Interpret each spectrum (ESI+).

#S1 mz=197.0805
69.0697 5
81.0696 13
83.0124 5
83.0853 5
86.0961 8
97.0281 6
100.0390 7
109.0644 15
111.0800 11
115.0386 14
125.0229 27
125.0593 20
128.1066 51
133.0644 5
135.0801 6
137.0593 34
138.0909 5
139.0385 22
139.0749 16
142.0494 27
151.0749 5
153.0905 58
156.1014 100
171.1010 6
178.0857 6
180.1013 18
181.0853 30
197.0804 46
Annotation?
Likely formula C10H12O4 ([M+H]+, ion C10H13O4+). (p = 0.88). RT = 2.5 min.
Fragment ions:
m/z 69.0697 C5H9+
m/z 81.0696 C6H9+
m/z 83.0124 C4H3O2+
m/z 83.0853 C6H11+
m/z 97.0281 C5H5O2+
m/z 109.0644 C7H9O+ (C3H4O3 lost)
m/z 111.0800 C7H11O+ (C3H2O3 lost)
m/z 115.0386 C5H7O3+ (C5H6O lost)
m/z 125.0229 C6H5O3+ (C4H8O lost)
m/z 125.0593 C7H9O2+ (C3H4O2 lost)
m/z 133.0644 C9H9O+ (CH2O2 + H2O lost)
m/z 135.0801 C9H11O+ (CH2O3 lost)
m/z 137.0593 C8H9O2+ (C2H4O2 lost)
m/z 139.0385 C7H7O3+ (C3H6O lost)
m/z 139.0749 C8H11O2+ (C2H2O2 lost)
m/z 151.0749 C9H11O2+ (CH2O2 lost)
m/z 153.0905 C9H13O2+ (CO2 lost)
m/z 197.0804 C10H13O4+ (precursor)

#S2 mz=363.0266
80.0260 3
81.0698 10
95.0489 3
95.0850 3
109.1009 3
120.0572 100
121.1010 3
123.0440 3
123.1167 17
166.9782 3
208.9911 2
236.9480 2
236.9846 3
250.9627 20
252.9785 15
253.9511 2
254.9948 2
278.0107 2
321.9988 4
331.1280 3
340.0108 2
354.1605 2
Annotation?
Reads as iron adduct ion (FeC14H15N2O6+). (p = 0.57). RT = 2.4 min

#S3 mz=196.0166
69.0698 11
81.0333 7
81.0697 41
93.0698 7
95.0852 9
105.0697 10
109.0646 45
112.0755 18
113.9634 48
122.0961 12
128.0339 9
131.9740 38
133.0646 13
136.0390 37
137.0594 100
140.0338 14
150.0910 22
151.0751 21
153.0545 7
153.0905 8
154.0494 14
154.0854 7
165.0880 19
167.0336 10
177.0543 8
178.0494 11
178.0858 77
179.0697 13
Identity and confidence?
Low-mass fragments fit 81.0333 C5H5O+. No formula scored well. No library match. RT = 1.8 min

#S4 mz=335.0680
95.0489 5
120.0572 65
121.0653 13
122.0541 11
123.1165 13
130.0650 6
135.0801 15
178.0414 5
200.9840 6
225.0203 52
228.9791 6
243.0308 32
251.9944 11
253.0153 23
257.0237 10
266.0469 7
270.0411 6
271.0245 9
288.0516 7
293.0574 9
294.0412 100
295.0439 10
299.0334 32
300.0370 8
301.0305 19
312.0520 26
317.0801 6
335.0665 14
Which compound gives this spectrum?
Low-mass fragments fit 135.0801 C9H11O+, 130.0650 C9H8N+, 123.1165 C9H15+, 95.0489 C6H7O+. No formula scored well. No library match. RT = 3.1 min

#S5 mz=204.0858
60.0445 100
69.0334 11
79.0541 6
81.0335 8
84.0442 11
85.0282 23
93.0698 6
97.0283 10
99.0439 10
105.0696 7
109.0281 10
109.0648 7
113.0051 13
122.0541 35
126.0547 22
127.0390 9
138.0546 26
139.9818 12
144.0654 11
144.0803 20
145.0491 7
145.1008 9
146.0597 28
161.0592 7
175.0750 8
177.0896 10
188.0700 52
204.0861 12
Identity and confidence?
The ion is C8H14NO5+. This scan alone may not settle the call. (p = 0.98). RT = 1.1 min.
Fragment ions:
m/z 60.0445 C2H6NO+
m/z 69.0334 C4H5O+
m/z 79.0541 C6H7+
m/z 81.0335 C5H5O+
m/z 84.0442 C4H6NO+
m/z 85.0282 C4H5O2+
m/z 93.0698 C7H9+
m/z 97.0283 C5H5O2+
m/z 99.0439 C5H7O2+
m/z 109.0281 C6H5O2+ (C2H9NO3 lost)
m/z 109.0648 C7H9O+ (CH5NO4 lost)
m/z 126.0547 C6H8NO2+ (C2H6O3 lost)
m/z 127.0390 C6H7O3+ (C2H7NO2 lost)
m/z 138.0546 C7H8NO2+ (CH6O3 lost)
m/z 144.0654 C6H10NO3+ (C2H4O2 lost)
m/z 145.0491 C6H9O4+ (C2H5NO lost)
m/z 204.0861 C8H14NO5+ (precursor)

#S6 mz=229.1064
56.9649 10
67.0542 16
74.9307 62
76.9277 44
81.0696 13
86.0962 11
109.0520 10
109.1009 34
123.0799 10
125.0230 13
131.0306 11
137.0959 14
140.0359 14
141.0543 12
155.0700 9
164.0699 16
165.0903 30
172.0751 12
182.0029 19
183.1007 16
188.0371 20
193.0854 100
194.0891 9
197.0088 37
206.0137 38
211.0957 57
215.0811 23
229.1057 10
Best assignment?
Neutral losses: H2O to 211.0957, 2 H2O to 193.0854, CH2O2 + H2O to 165.0903, C6H10O5 to 67.0542. Low-mass fragments fit 155.0700 C8H11O3+, 141.0543 C7H9O3+, 137.0959 C9H13O+, 125.0230 C6H5O3+, 123.0799 C8H11O+, 109.1009 C8H13+, 86.0962 C5H12N+, 81.0696 C6H9+, 67.0542 C5H7+. No formula scored well. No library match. RT = 1.7 min

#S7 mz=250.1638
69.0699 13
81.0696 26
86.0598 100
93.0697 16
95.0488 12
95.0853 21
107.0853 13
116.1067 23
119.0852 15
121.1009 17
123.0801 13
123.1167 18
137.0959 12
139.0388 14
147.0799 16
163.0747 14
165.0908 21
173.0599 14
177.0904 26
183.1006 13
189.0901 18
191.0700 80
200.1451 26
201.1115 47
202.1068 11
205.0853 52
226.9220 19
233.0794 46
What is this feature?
The ion is C11H24NO5+. This scan alone may not settle the call. (p = 0.94). RT = 1.3 min.
Fragment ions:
m/z 69.0699 C5H9+
m/z 81.0696 C6H9+
m/z 93.0697 C7H9+
m/z 95.0488 C6H7O+
m/z 95.0853 C7H11+
m/z 107.0853 C8H11+
m/z 119.0852 C9H11+
m/z 123.0801 C8H11O+
m/z 123.1167 C9H15+
m/z 137.0959 C9H13O+
m/z 147.0799 C10H11O+
m/z 165.0908 C10H13O2+ (CH11NO3 lost)
m/z 183.1006 C10H15O3+ (CH9NO2 lost)
m/z 201.1115 C10H17O4+ (CH7NO lost)
m/z 202.1068 C9H16NO4+ (C2H8O lost)

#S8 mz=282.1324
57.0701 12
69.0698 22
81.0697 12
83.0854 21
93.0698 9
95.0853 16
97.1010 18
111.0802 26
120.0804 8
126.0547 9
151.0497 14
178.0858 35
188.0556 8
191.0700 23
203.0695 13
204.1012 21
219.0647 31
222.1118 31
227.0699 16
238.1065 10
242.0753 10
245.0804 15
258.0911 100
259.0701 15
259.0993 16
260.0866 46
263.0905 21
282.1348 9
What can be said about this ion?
Likely formula C14H19NO5 ([M+H]+, ion C14H20NO5+). (p = 0.90). RT = 2.9 min.
Fragment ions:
m/z 57.0701 C4H9+
m/z 69.0698 C5H9+
m/z 81.0697 C6H9+
m/z 83.0854 C6H11+
m/z 93.0698 C7H9+
m/z 95.0853 C7H11+
m/z 97.1010 C7H13+
m/z 111.0802 C7H11O+
m/z 120.0804 C8H10N+
m/z 126.0547 C6H8NO2+
m/z 178.0858 C10H12NO2+
m/z 188.0556 C7H10NO5+ (C7H10 lost)
m/z 191.0700 C11H11O3+ (C3H9NO2 lost)
m/z 203.0695 C12H11O3+ (C2H9NO2 lost)
m/z 204.1012 C12H14NO2+ (C2H6O3 lost)
m/z 219.0647 C12H11O4+ (C2H9NO lost)
m/z 222.1118 C12H16NO3+ (C2H4O2 lost)
m/z 238.1065 C12H16NO4+ (C2H4O lost)
m/z 282.1348 C14H20NO5+ (precursor)

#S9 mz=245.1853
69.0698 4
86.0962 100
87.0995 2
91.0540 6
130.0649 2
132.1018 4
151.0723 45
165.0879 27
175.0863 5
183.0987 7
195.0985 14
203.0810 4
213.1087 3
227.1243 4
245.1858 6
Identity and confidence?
[M+H]+ of C12H24N2O3; a weak lead is H-Leu-Ile-OH, CCC(C)C(NC(=O)C(N)CC(C)C)C(=O)O or something close to it. Class: Carboxylic acids and derivatives. (p = 0.56). RT = 1.5 min.
Ranked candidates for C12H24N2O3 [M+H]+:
9% Isoleucylisoleucine, CCC(C)C(N)C(=O)NC(C(=O)O)C(C)CC
8% H-Leu-Ile-OH, CCC(C)C(NC(=O)C(N)CC(C)C)C(=O)O
7% Leucylleucine, CC(C)CC(N)C(=O)NC(CC(C)C)C(=O)O
5% H-Ile-Leu-OH, CCC(C)C(N)C(=O)NC(CC(C)C)C(=O)O
71% other
Fragment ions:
m/z 69.0698 C5H9+
m/z 86.0962 C5H12N+
m/z 91.0540 C7H7+
m/z 245.1858 C12H25N2O3+ (precursor)

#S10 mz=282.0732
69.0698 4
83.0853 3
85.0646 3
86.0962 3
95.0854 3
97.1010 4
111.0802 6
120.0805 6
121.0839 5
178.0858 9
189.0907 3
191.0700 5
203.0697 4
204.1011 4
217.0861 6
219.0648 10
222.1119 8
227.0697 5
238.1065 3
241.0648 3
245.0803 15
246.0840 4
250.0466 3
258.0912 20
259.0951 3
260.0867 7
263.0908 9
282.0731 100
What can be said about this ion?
The ion is C14H13NNaO4+. Another ion of the same compound would help confirm this. RT = 3.0 min

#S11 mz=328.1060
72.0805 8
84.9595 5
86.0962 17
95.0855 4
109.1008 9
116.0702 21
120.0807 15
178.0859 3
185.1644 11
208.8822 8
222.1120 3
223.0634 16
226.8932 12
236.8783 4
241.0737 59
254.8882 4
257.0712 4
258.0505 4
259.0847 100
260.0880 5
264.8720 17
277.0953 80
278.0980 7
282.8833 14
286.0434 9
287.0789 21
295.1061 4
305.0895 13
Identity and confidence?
Low-mass fragments fit 120.0807 C8H10N+, 116.0702 C5H10NO2+, 109.1008 C8H13+, 86.0962 C5H12N+, 72.0805 C4H10N+. Often a marker: 86.0962 (leucine or isoleucine immonium); isomers are possible. No formula scored well. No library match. RT = 1.9 min

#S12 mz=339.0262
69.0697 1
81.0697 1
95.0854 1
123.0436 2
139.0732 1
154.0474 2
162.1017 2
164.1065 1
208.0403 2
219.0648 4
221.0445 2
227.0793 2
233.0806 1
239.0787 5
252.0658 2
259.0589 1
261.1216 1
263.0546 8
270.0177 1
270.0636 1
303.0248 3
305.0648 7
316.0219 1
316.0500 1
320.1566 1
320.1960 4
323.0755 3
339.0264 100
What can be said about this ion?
Low-mass fragments fit 123.0436 C7H7O2+, 95.0854 C7H11+, 81.0697 C6H9+, 69.0697 C5H9+. No formula scored well. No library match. RT = 3.1 min

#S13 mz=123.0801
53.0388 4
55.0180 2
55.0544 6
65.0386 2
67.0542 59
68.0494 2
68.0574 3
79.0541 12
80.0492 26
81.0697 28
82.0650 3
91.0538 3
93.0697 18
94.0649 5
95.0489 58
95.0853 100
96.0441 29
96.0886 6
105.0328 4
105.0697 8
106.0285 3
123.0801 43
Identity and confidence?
Likely formula C8H10O ([M+H]+, ion C8H11O+). (p = 0.83). RT = 1.5 min.
Fragment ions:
m/z 55.0544 C4H7+ (C4H4O lost)
m/z 67.0542 C5H7+ (C3H4O lost)
m/z 79.0541 C6H7+ (C2H4O lost)
m/z 81.0697 C6H9+ (C2H2O lost)
m/z 93.0697 C7H9+ (CH2O lost)
m/z 95.0489 C6H7O+ (C2H4 lost)
m/z 95.0853 C7H11+ (CO lost)
m/z 105.0697 C8H9+ (H2O lost)
m/z 123.0801 C8H11O+ (precursor)

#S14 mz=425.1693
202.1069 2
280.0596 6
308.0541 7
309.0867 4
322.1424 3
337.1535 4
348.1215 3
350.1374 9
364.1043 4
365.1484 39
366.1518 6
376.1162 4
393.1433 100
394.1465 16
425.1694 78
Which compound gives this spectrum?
Likely formula C23H24N2O6 ([M+H]+, ion C23H25N2O6+). (p = 0.86). RT = 3.1 min.
Fragment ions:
m/z 280.0596 C16H10NO4+
m/z 308.0541 C17H10NO5+
m/z 309.0867 C17H13N2O4+
m/z 350.1374 C21H20NO4+ (C2H5NO2 lost)
m/z 365.1484 C21H21N2O4+ (C2H4O2 lost)
m/z 393.1433 C22H21N2O5+ (CH4O lost)
m/z 425.1694 C23H25N2O6+ (precursor)

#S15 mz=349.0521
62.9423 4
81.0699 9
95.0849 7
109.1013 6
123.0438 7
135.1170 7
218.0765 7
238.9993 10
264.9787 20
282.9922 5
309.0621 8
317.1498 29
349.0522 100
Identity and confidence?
Tentative composition C14H14NaO9+. Another ion of the same compound would help confirm this. RT = 2.3 min

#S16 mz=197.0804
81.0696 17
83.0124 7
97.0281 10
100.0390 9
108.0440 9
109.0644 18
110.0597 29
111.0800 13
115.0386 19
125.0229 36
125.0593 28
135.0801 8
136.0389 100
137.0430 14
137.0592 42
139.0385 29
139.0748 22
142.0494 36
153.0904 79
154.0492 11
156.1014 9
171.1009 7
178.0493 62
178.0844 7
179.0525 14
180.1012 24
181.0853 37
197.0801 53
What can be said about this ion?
The ion is C10H13O4+. Possibly formed in the source. RT = 1.3 min

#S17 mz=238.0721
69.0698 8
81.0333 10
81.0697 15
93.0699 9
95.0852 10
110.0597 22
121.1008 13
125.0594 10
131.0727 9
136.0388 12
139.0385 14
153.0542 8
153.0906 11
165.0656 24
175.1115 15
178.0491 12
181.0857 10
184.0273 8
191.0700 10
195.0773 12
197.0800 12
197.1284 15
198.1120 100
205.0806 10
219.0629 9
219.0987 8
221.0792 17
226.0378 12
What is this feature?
Low-mass fragments fit 153.0542 C8H9O3+, 139.0385 C7H7O3+, 125.0594 C7H9O2+, 110.0597 C6H8NO+, 95.0852 C7H11+, 93.0699 C7H9+, 81.0697 C6H9+, 81.0333 C5H5O+, 69.0698 C5H9+. No formula scored well. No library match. RT = 1.3 min

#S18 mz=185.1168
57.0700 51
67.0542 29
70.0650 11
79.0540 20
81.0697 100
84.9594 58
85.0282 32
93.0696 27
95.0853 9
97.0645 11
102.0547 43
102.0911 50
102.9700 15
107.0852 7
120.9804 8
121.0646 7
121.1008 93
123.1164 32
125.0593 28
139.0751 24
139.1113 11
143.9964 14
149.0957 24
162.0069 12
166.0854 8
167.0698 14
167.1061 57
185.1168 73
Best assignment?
Neutral losses: H2O to 167.1061, 2 H2O to 149.0957, CH2O2 to 139.1113, C2H6O to 139.0751. Low-mass fragments fit 139.1113 C9H15O+, 139.0751 C8H11O2+, 125.0593 C7H9O2+, 123.1164 C9H15+, 107.0852 C8H11+, 97.0645 C6H9O+, 95.0853 C7H11+, 93.0696 C7H9+, 85.0282 C4H5O2+, 81.0697 C6H9+, 79.0540 C6H7+, 67.0542 C5H7+, 57.0700 C4H9+. No formula scored well. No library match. RT = 1.3 min

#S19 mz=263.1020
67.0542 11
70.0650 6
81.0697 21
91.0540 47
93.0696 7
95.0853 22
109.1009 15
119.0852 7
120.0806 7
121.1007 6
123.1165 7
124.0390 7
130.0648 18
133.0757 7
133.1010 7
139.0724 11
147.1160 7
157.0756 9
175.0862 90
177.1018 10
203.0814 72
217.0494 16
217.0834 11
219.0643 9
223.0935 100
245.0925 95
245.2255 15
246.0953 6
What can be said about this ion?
Likely formula C13H14N2O4 ([M+H]+, ion C13H15N2O4+). Class: Carboxylic acids and derivatives. (p = 0.97). RT = 1.4 min.
Ranked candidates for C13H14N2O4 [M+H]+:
46% O=C(O)CC1NC(=O)C(Cc2ccccc2)NC1=O
54% other
Fragment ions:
m/z 67.0542 C5H7+
m/z 70.0650 C4H8N+
m/z 81.0697 C6H9+
m/z 91.0540 C7H7+
m/z 93.0696 C7H9+
m/z 95.0853 C7H11+
m/z 119.0852 C9H11+
m/z 120.0806 C8H10N+
m/z 124.0390 C6H6NO2+
m/z 130.0648 C9H8N+
m/z 133.0757 C8H9N2+
m/z 133.1010 C10H13+
m/z 147.1160 C11H15+
m/z 157.0756 C10H9N2+
m/z 175.0862 C10H11N2O+ (C3H4O3 lost)
m/z 177.1018 C10H13N2O+ (C3H2O3 lost)
m/z 203.0814 C11H11N2O2+ (C2H4O2 lost)
m/z 217.0494 C12H9O4+ (CH6N2 lost)
m/z 219.0643 C12H11O4+ (CH4N2 lost)

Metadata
Organism or sample type: Alternaria
MS platform: Q Exactive
Extract: ethyl acetate
Material: fungal culture extract
Method: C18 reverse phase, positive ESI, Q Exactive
Time: 3 weeks
Title: Chemical and Genetic Fungal Diversity
MassIVE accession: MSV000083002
